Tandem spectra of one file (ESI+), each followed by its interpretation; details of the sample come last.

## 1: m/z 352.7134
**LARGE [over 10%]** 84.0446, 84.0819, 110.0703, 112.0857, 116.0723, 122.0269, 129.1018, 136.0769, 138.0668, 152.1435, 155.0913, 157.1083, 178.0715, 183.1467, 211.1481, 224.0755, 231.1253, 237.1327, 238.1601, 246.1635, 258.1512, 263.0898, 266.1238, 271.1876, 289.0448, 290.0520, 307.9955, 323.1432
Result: Fragments with one fitting formula: 152.1435 C10H18N+, 84.0446 C4H6NO+. RT 132 s.

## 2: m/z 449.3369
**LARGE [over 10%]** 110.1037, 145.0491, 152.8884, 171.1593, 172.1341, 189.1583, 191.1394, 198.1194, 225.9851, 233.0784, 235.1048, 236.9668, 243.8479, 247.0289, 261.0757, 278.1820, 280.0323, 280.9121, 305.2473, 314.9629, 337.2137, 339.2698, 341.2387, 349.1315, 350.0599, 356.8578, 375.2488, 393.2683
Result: Fragments with one fitting formula: 172.1341 C9H18NO2+, 171.1593 C8H19N4+. RT 310 s.

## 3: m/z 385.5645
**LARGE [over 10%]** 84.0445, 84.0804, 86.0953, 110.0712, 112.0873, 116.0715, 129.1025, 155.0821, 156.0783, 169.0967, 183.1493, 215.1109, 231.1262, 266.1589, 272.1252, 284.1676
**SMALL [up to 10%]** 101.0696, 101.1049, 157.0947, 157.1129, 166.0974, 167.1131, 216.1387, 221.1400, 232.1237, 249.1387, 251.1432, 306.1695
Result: Fragments with one fitting formula: 129.1025 C6H13N2O+, 84.0804 C5H10N+, 84.0445 C4H6NO+. RT 133 s.

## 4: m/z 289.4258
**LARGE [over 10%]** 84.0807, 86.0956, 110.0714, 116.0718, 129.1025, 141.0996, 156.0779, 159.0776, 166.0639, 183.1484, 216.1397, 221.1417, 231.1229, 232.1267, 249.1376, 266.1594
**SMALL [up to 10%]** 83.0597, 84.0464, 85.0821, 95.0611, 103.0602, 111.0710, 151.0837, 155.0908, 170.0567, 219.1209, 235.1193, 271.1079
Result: Fragments with one fitting formula: 86.0956 C5H12N+, 84.0807 C5H10N+, 83.0597 C4H7N2+. RT 133 s.

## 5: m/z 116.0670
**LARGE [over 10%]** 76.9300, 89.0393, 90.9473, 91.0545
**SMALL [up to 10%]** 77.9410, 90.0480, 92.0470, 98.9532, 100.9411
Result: No annotation. RT 128 s.

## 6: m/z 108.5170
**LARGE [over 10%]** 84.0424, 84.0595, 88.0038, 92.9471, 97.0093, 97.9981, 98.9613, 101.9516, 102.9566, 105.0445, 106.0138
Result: Reads as inorganic or metal-containing ion. A better scan would help confirm this. RT 397 s.

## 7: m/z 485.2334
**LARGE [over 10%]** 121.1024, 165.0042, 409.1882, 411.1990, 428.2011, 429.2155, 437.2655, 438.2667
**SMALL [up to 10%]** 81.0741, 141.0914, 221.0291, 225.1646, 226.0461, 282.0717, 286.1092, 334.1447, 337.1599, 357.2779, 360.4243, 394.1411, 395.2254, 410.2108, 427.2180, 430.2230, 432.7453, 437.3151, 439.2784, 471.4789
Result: Best ion formula, uncertain: C26H35FNaO6+. A better scan would help confirm this. Much of the strong signal is not assigned to this ion. RT 361 s.

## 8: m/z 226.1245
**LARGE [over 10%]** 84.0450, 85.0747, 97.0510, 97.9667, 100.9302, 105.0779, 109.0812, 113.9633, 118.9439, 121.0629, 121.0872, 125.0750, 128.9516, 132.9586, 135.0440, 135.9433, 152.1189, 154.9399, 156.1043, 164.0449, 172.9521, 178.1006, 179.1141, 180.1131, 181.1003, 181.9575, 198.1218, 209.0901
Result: No confident match or formula. RT 91 s.

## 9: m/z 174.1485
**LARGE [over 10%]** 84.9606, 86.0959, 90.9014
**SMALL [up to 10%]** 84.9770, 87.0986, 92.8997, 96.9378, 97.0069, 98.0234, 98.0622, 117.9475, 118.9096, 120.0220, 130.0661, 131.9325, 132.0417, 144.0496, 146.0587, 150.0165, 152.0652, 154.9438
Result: C9H20NO2+; most likely C9H19NO2 as [M+H]+. No structure assigned. RT 156 s.
Peak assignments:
  86.0959 = C5H12N+ loss of C4H8O2

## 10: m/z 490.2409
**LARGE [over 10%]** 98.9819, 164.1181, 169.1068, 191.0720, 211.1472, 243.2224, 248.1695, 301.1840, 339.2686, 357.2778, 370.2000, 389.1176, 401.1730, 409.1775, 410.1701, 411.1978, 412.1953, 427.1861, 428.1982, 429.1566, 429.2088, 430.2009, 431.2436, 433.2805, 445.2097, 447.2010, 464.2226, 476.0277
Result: Neutral losses: C6H6 to 412.1953. RT 362 s.

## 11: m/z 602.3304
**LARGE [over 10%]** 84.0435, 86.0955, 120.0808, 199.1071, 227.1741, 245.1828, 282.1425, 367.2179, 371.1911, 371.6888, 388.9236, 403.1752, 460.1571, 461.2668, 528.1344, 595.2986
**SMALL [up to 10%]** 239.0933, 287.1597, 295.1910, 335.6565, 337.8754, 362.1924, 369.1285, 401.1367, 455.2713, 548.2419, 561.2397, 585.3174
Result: Fragments with one fitting formula: 120.0808 C8H10N+, 86.0955 C5H12N+, 84.0435 C4H6NO+. RT 190 s.

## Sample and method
Source given for the study: multiple bacteria species
Instrument: maXis
Sample metadata: time: 72 h anaerobic incubation; method: polar C18 reverse phase, positive ESI, maXis Q-ToF; strain: Coprobacillus sp. D6 (29_1); medium: fecal culture medium with bile salts; extract: methanol; material: bacterial culture
Dataset: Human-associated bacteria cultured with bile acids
